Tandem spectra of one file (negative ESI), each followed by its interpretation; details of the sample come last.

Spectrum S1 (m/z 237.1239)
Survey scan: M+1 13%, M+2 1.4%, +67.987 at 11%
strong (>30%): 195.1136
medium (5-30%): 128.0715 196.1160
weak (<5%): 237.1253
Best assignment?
Ion C12H17N2O3-, likely [M-H]- of C12H18N2O3; structure open. This scan alone may not settle the call. Estimated probability 0.79. RT = 4.3 min Energy setting: 15.
Assigned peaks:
  128.0715 C6H10NO2-
  195.1136 C10H15N2O2- (C2H2O lost)
  237.1253 precursor

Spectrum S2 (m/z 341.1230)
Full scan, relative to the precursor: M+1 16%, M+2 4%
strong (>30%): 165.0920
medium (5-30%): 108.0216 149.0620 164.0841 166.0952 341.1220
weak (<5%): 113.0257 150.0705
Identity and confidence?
Ion formula probably C16H21O8-. Estimated probability 0.60. RT = 4.3 min Energy setting: 15.
Assigned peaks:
  149.0620 C9H9O2-
  165.0920 C10H13O2-
  341.1220 precursor

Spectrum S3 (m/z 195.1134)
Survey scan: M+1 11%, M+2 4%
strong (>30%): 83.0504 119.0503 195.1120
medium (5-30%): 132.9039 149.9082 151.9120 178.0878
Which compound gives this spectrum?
Ion formula probably C10H15N2O2-. Estimated probability 0.86. RT = 4.3 min Energy setting: 15.
Assigned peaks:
  83.0504 C5H7O-
  119.0503 C8H7O- (C2H8N2O lost)
  178.0878 C10H12NO2- (NH3 lost)
  195.1120 precursor

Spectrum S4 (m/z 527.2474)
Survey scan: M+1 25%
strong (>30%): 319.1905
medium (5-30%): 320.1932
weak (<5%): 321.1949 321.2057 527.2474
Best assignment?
Tentative formulas, best first: C21H39N2O13- (100% of fragment height). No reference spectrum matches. RT = 4.4 min Energy setting: 15.

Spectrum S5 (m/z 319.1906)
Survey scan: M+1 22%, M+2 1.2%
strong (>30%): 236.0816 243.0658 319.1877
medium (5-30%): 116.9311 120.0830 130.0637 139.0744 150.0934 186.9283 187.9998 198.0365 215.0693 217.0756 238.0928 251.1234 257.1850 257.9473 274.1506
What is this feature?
Ion formula probably C19H27O4-. This scan alone may not settle the call. Much of the strong signal is not assigned to this ion. RT = 4.4 min Energy setting: 15.

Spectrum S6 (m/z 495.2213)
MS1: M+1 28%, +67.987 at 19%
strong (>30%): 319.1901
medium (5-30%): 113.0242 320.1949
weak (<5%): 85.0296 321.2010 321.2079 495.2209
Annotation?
Ion C25H35O10-, likely [M-H]- of C25H36O10; structure open. Estimated probability 0.88. RT = 4.4 min Energy setting: 15.
Assigned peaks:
  113.0242 C5H5O3-
  319.1901 C19H27O4-
  321.2079 C19H29O4-
  495.2209 precursor

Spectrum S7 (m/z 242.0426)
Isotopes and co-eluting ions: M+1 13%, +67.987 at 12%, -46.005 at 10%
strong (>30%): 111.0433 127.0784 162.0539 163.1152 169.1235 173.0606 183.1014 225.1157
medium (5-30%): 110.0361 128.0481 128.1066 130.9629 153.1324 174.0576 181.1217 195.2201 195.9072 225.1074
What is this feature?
Ion formula probably C11H9NNaO4-. This ion alone may not settle the call. Much of the strong signal is not assigned to this ion. RT = 4.5 min Energy setting: 15.

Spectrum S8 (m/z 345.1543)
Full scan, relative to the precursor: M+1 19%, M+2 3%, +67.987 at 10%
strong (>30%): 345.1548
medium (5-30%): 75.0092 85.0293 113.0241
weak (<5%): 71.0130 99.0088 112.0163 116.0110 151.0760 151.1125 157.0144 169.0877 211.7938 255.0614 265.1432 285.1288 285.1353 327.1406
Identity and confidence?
Ion formula probably C16H25O8-. Estimated probability 0.82. RT = 4.5 min Energy setting: 15.
Assigned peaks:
  71.0130 C3H3O2-
  75.0092 C2H3O3-
  85.0293 C4H5O2-
  99.0088 C4H3O3-
  113.0241 C5H5O3-
  151.0760 C9H11O2-
  151.1125 C10H15O-
  157.0144 C6H5O5-
  169.0877 C9H13O3-
  265.1432 C15H21O4- (CH4O4 lost)
  285.1353 C14H21O6- (C2H4O2 lost)
  345.1548 precursor

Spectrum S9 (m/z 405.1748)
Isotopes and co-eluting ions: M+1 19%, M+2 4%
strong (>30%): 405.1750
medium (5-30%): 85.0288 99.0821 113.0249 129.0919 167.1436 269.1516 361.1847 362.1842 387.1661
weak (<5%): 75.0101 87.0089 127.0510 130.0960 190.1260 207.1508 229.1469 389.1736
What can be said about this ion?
Ion formula probably C18H29O10-. Estimated probability 0.79. RT = 4.6 min Energy setting: 15.
Assigned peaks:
  75.0101 C2H3O3-
  85.0288 C4H5O2-
  87.0089 C3H3O3-
  99.0821 C6H11O-
  113.0249 C5H5O3-
  129.0919 C7H13O2-
  167.1436 C11H19O-
  361.1847 C17H29O8- (CO2 lost)
  387.1661 C18H27O9- (H2O lost)
  405.1750 precursor

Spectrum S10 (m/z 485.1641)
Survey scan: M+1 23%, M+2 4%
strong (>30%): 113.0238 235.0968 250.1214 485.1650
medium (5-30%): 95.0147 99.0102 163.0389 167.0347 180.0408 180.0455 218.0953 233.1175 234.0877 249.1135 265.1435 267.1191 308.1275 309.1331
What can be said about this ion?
Ion C22H29O12-, likely [M-H]- of C22H30O12; structure open. Estimated probability 0.77. RT = 4.6 min Energy setting: 15.
Assigned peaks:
  95.0147 C5H3O2-
  113.0238 C5H5O3-
  163.0389 C9H7O3-
  167.0347 C8H7O4-
  233.1175 C14H17O3-
  235.0968 C13H15O4-
  249.1135 C14H17O4-
  265.1435 C15H21O4-
  309.1331 C16H21O6-
  485.1650 precursor

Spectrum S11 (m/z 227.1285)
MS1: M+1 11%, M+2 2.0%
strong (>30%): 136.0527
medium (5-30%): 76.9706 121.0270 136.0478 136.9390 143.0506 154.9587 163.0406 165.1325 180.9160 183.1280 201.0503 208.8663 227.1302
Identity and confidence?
Ion formula probably C12H19O4-. Estimated probability 0.81. RT = 4.7 min Energy setting: 15.
Assigned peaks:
  143.0506 C10H7O- (C2H12O3 lost)
  227.1302 precursor

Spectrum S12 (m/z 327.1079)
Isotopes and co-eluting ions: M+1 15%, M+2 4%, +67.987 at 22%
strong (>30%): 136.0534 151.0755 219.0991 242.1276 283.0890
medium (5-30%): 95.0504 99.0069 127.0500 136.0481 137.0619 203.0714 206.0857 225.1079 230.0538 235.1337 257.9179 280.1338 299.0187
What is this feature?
Ion formula probably C15H19O8-. Much of the strong signal is not assigned to this ion. RT = 4.7 min Energy setting: 15.

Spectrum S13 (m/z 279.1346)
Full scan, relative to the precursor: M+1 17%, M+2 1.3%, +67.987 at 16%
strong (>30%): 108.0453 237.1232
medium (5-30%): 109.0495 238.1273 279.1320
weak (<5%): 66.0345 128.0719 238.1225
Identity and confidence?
Neutral losses: C2H2O to 237.1232. Tentative formulas, best first: C14H19N2O4- (57% of fragment height). Top candidate: [M-H]- of C14H20N2O4. Under C14H19N2O4-: fragments: 237.1232 C12H17N2O3-, 108.0453 C6H6NO-. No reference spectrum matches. RT = 4.7 min Energy setting: 15.

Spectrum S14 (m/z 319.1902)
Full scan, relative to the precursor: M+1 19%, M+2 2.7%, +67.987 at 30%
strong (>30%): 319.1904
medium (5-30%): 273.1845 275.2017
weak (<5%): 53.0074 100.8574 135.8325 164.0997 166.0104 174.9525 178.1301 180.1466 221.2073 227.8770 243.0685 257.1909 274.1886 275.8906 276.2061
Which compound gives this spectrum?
Ion formula probably C19H27O4-. RT = 4.8 min Energy setting: 15.

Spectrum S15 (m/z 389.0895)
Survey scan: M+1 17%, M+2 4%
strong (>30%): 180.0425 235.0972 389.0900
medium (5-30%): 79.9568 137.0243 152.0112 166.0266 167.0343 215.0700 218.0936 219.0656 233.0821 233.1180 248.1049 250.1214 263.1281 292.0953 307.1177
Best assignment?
Ion C16H21O9S-, likely [M-H]- of C16H22O9S; structure open. Estimated probability 0.71. RT = 4.8 min Energy setting: 15.
Assigned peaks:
  137.0243 C7H5O3-
  167.0343 C8H7O4-
  215.0700 C13H11O3-
  219.0656 C12H11O4-
  233.0821 C13H13O4-
  233.1180 C14H17O3-
  235.0972 C13H15O4-
  263.1281 C15H19O4-
  307.1177 C16H19O6- (H2O3S lost)
  389.0900 precursor
Structure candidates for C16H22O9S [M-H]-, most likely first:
  COc1c(O)c(C)c(CC=C(C)CCC(=O)O)c(OS(=O)(=O)O)c1OC 0.10
  not listed 0.90

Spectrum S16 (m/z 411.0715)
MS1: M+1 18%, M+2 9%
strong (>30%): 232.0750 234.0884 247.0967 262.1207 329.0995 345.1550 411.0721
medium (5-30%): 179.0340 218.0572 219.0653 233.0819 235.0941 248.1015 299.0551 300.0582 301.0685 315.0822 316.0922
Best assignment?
Ion formula probably C16H20NaO9S-. This ion alone may not settle the call. Estimated probability 0.74. RT = 4.9 min Energy setting: 15.
Assigned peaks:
  301.0685 C14H14NaO6-
  315.0822 C15H16NaO6- (CH4O3S lost)
  329.0995 C16H18NaO6- (H2O3S lost)
  411.0721 precursor

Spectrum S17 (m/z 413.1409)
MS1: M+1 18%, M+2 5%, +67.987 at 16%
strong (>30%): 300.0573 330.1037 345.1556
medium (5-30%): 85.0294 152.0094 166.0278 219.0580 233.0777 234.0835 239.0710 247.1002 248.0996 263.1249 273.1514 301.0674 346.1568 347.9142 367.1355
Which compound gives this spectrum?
Ion formula probably C17H26NaO10-. This ion alone may not settle the call. Estimated probability 0.69. RT = 4.9 min Energy setting: 15.
Assigned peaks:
  85.0294 C4H5O2-
  233.0777 C11H14NaO4-
  239.0710 C15H11O3-
  263.1249 C13H20NaO4-
  367.1355 C16H24NaO8- (CH2O2 lost)

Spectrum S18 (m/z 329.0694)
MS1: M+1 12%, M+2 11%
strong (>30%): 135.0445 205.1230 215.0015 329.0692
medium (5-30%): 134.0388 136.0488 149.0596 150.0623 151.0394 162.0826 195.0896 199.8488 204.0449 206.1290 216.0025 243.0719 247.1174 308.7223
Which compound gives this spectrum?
Ion C14H17O7S-, likely [M-H]- of C14H18O7S; structure open. This scan alone may not settle the call. Estimated probability 0.80. RT = 4.9 min Energy setting: 15.
Assigned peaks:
  135.0445 C8H7O2-
  149.0596 C9H9O2-
  151.0394 C8H7O3-
  205.1230 C13H17O2-
  215.0015 C8H7O5S-
  329.0692 precursor
Structure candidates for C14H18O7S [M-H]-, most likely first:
  delta-CEHC sulfate, Cc1cc(OS(=O)(=O)O)cc2c1OC(C)(CCC(=O)O)CC2 0.34
  not listed 0.66

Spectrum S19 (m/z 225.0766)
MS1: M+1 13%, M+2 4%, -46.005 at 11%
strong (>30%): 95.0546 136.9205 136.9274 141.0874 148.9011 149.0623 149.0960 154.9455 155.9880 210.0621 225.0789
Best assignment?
Ion formula probably C11H13O5-. This scan alone may not settle the call. Much of the strong signal is not assigned to this ion. RT = 5.0 min Energy setting: 15.

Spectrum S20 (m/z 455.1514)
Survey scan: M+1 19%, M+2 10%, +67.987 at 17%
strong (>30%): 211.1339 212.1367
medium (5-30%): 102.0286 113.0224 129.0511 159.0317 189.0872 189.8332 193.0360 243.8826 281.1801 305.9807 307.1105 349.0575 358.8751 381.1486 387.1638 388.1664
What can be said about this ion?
Ion formula probably C19H28NaO11-. This ion alone may not settle the call. Much of the strong signal is not assigned to this ion. RT = 5.1 min Energy setting: 15.

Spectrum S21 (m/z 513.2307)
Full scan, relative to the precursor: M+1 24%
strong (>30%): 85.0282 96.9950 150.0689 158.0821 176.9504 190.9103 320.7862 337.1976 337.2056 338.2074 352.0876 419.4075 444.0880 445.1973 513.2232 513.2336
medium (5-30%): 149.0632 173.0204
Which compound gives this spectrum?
Neutral losses: C6H8O6 to 337.1976. Formula: undetermined. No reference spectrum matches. RT = 5.1 min Energy setting: 15.

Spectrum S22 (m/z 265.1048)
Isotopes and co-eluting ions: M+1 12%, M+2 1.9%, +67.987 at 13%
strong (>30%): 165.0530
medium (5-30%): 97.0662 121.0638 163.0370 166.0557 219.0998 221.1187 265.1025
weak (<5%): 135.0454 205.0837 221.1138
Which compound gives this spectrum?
Ion formula probably C12H18NaO5-. This ion alone may not settle the call. Estimated probability 0.87. RT = 5.1 min Energy setting: 15.
Assigned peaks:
  97.0662 C6H9O-
  121.0638 C6H10NaO-
  135.0454 C8H7O2-
  163.0370 C7H8NaO3-
  165.0530 C7H10NaO3-
  205.0837 C10H14NaO3- (C2H4O2 lost)
  219.0998 C11H16NaO3- (CH2O2 lost)
  265.1025 precursor

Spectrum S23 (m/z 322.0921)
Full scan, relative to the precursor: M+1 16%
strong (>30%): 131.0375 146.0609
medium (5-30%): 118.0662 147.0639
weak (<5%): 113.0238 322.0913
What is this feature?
Ion C15H16NO7-, likely [M-H]- of C15H17NO7; structure open. Estimated probability 0.89. RT = 5.1 min Energy setting: 15.
Assigned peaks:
  113.0238 C5H5O3-
  118.0662 C8H8N-
  146.0609 C9H8NO-
  322.0913 precursor

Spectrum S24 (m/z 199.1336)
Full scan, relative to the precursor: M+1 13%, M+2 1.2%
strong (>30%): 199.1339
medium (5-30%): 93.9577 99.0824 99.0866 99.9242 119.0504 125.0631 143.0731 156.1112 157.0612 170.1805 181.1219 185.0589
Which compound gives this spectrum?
Ion formula probably C11H19O3-. RT = 5.2 min Energy setting: 15.

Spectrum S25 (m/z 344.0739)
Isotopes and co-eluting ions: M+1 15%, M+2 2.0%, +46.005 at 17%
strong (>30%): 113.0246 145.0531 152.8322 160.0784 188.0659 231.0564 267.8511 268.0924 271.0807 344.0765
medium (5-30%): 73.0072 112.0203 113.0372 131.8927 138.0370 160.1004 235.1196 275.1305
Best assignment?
Composition C15H15NNaO7-; not identified further. This ion alone may not settle the call. RT = 5.2 min Energy setting: 15.

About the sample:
MS platform: Waters SYNAPT G2-S
